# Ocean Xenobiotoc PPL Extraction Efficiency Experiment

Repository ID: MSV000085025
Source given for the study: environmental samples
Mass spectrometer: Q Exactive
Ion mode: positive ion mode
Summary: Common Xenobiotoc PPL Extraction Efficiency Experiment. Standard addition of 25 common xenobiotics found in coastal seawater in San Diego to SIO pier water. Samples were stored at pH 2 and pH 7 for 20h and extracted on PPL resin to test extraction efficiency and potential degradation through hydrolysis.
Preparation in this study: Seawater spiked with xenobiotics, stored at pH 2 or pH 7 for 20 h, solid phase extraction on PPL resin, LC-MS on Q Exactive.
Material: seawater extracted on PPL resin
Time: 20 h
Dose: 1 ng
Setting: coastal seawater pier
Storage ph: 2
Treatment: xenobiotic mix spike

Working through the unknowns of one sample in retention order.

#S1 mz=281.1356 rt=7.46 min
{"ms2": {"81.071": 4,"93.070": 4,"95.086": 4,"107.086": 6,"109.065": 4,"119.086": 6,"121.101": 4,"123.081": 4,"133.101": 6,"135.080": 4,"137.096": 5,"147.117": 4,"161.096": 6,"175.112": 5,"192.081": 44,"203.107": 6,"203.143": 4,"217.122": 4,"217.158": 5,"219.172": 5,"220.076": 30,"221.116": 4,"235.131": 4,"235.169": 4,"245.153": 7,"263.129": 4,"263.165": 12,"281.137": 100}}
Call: Mass differences fit C2H4O2 to 221.116. Ion formula C13H22NaO5+; adduct and structure open. Another ion of the same compound would help confirm this.

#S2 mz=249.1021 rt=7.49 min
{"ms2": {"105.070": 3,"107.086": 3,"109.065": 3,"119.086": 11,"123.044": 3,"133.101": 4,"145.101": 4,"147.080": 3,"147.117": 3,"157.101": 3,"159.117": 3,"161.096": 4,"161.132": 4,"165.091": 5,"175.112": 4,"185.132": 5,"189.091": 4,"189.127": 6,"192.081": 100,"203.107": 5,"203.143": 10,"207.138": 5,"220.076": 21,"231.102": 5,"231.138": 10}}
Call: Main product ions: 220.076 C15H10NO+, 192.081 C14H10N+. Likely formula C16H12N2O ([M+H]+, ion C16H13N2O+).

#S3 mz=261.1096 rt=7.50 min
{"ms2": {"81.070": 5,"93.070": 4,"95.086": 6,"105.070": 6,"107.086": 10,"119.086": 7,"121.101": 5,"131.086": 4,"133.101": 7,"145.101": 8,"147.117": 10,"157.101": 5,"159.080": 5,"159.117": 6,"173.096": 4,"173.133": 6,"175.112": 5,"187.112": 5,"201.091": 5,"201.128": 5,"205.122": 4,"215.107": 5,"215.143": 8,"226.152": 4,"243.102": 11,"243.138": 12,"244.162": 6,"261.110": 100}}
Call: Likely formula C13H18O4 ([M+Na]+, ion C13H18NaO4+). This scan alone may not settle the call.

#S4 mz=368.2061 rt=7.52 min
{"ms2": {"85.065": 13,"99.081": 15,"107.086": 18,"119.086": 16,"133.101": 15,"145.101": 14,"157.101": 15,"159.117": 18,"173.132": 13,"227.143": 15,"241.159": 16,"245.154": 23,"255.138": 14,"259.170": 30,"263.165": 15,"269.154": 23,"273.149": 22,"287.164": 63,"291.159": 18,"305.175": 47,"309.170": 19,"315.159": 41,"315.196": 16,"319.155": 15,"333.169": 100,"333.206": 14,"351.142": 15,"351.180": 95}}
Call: Mass differences fit NH3 to 351.180, H2O + NH3 to 333.169. Fragment formulas: 351.180 C19H27O6+, 315.159 C19H23O4+, 305.175 C18H25O4+, 287.164 C18H23O3+. Likely formula C19H26O6 ([M+NH4]+, ion C19H30NO6+).

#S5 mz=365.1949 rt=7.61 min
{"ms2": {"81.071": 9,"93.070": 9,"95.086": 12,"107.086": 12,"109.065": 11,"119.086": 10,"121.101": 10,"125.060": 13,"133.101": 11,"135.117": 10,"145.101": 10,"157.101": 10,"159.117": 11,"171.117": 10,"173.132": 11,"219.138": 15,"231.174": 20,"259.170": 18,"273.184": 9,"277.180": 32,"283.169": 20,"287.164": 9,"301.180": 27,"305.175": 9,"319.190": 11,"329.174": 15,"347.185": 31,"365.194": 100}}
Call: Mass differences fit H2O to 347.185, 2 H2O to 329.174, CH2O2 + H2O to 301.180, C6H10O4 to 219.138. Low-mass fragments fit 125.060 C7H9O2+, 107.086 C8H11+, 95.086 C7H11+.

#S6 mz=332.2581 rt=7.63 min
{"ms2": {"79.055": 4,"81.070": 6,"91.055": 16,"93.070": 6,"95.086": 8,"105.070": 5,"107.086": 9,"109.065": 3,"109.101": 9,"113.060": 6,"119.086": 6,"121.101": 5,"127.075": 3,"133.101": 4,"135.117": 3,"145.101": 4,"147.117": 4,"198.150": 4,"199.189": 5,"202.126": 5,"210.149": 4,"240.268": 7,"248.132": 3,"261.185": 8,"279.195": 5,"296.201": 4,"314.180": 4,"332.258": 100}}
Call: Ion formula C21H34NO2+; adduct and structure open. This scan alone may not settle the call.

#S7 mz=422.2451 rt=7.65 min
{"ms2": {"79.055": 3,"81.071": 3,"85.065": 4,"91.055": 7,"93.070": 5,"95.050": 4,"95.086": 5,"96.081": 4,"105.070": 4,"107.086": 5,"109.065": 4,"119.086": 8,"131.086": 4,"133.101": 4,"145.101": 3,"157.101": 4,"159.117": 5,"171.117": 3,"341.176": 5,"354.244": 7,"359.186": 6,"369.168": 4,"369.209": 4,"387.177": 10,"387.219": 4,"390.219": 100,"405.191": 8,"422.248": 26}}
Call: Mass differences fit CH4O to 390.219. Low-mass fragments fit 119.086 C9H11+, 95.086 C7H11+, 91.055 C7H7+. Formula candidates: C23H37NO4P+ (score 0.13, explains 77%).

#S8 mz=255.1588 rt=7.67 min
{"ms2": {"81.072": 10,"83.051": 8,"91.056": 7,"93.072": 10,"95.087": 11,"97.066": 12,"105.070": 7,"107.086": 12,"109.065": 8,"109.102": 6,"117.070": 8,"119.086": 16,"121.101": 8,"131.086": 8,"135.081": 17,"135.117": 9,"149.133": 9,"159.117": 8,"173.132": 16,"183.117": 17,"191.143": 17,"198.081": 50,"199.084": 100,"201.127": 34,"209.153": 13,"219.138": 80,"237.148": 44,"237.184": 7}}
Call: Mass differences fit H2O to 237.148, 2 H2O to 219.138, 3 H2O to 201.127, CH2O2 + H2O to 191.143. Assigned ions: 237.148 C14H21O3+, 219.138 C14H19O2+. Ion formula C14H23O4+; adduct and structure open.

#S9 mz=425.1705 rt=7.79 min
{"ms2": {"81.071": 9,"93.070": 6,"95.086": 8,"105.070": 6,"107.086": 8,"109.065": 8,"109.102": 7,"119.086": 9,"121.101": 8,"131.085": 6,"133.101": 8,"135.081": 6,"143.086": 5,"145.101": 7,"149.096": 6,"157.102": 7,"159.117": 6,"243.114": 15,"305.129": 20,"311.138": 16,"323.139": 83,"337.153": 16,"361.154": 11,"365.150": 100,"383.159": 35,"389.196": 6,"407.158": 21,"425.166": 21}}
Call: Mass differences fit C2H4O2 to 365.150. Assigned ions: 365.150 C21H21N2O4+, 323.139 C19H19N2O3+, 305.129 C19H17N2O2+, 243.114 C14H15N2O2+, 119.086 C9H11+, 81.071 C6H9+. Likely formula C23H24N2O6 ([M+H]+, ion C23H25N2O6+).

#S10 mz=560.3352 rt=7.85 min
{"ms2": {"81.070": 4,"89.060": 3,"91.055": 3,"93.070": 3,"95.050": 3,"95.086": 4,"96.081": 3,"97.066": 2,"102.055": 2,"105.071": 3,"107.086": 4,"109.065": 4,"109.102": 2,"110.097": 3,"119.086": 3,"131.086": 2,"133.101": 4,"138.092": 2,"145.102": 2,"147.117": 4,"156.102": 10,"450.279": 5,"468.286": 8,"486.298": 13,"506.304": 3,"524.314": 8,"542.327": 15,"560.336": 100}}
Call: Mass differences fit H2O to 542.327, 3 H2O to 506.304. Low-mass fragments fit 156.102 C8H14NO2+, 95.086 C7H11+, 81.070 C6H9+. Formula candidates: C28H51NO8P+ (score 0.80, explains 100%). If right, neutral C28H50NO8P, [M+H]+.

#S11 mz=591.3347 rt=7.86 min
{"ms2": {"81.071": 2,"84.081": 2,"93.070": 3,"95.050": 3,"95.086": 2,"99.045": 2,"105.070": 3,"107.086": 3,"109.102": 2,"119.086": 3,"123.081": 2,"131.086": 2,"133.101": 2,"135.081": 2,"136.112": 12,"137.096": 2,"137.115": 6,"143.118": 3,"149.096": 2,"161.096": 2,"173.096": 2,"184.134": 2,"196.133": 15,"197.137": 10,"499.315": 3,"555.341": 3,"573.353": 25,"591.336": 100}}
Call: Ion formula C27H52NaO12+; adduct and structure open. Another ion of the same compound would help confirm this.

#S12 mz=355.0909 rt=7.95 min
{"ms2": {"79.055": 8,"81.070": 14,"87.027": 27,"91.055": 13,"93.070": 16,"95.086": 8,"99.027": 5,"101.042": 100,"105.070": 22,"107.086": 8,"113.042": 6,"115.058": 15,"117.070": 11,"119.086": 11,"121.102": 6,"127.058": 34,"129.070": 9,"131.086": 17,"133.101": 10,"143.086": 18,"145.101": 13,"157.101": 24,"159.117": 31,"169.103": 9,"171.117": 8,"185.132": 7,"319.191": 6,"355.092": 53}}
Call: Low-mass fragments fit 157.101 C12H13+, 143.086 C11H11+, 105.070 C8H9+. Formula candidates: C19H16FN2O2S+ (score 0.22, explains 97%).

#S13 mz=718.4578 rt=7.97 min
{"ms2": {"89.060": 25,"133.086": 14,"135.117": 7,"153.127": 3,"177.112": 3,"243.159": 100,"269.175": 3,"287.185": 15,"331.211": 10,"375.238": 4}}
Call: Likely formula C33H64O15 ([M+NH4]+, ion C33H68NO15+).

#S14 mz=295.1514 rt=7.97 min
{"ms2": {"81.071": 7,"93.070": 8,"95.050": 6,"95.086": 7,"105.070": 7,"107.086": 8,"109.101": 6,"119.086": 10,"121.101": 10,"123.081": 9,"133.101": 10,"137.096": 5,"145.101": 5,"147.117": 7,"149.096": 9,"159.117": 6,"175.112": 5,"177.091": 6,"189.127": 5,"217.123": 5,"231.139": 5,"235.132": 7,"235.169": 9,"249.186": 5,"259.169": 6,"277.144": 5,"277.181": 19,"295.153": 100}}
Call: Mass differences fit C2H4O2 to 235.132. Ion formula C14H24NaO5+; adduct and structure open. Another ion of the same compound would help confirm this.

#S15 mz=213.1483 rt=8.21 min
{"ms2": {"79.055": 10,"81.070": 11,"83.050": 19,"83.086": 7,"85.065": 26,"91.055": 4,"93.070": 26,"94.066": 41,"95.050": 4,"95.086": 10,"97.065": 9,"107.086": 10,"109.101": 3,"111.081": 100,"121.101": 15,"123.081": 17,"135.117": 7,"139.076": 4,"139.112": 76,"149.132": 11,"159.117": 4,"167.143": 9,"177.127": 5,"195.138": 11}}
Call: Mass differences fit H2O to 195.138, CH2O2 + H2O to 149.132. Main product ions: 139.112 C9H15O+, 111.081 C7H11O+. Likely formula C12H20O3 ([M+H]+, ion C12H21O3+).

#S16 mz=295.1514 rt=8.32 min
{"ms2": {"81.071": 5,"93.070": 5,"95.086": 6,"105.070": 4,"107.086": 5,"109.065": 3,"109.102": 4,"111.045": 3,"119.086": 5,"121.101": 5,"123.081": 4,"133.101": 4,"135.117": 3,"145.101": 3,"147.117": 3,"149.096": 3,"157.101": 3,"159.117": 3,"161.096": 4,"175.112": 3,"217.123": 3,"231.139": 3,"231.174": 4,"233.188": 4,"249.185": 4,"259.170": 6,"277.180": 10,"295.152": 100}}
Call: Ion formula C14H24NaO5+; adduct and structure open. Another ion of the same compound would help confirm this.

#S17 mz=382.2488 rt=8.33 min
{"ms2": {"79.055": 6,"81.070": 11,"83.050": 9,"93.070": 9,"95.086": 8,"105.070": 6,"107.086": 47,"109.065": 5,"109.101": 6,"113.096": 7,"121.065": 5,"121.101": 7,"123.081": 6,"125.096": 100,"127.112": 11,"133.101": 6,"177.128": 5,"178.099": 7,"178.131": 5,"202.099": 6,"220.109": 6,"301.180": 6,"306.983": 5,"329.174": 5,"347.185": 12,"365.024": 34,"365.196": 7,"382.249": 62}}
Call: Low-mass fragments fit 127.112 C8H15O+, 125.096 C8H13O+, 107.086 C8H11+.

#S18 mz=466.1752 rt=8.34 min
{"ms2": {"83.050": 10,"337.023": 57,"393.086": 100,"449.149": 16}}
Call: Best ion formula, uncertain: C19H34NO8P2+. Another ion of the same compound would help confirm this.

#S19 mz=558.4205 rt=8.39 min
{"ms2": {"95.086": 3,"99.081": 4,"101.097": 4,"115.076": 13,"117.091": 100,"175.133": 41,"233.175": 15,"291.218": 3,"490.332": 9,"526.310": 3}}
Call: Fragments: 233.175 C12H25O4+, 175.133 C9H19O3+, 117.091 C6H13O2+, 115.076 C6H11O2+. Tentatively PPG (9), CC(O)COC(C)COC(C)COC(C)COC(C)COC(C)COC(C)COC(C)COC(C)CO (C27H56O10, [M+NH4]+). Likely class: Organooxygen compounds.
Chance of each structure for C27H56O10 [M+NH4]+: PPG (9), CC(O)COC(C)COC(C)COC(C)COC(C)COC(C)COC(C)COC(C)COC(C)CO (0.65) | none of these (0.35)
